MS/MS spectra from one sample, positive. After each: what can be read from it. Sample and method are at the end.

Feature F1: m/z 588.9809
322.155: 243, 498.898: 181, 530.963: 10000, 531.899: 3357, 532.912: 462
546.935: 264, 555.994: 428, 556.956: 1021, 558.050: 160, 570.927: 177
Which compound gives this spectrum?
Reads as inorganic or metal-containing ion. Confidence 0.65. Retention time: 7.4 min.

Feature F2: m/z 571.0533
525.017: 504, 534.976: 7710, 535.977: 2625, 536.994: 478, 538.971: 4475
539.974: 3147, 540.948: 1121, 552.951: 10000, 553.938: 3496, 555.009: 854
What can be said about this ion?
Reads as inorganic or metal-containing ion. Confidence 0.65. Retention time: 7.4 min.

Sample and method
Species: Fungi
MS platform: amaZon X
Preparation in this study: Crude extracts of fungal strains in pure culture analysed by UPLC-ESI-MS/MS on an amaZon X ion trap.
Method: UPLC-ESI-MS/MS, amaZon X
Material: crude extract of pure fungal culture
Setting: root endosphere isolate
Study: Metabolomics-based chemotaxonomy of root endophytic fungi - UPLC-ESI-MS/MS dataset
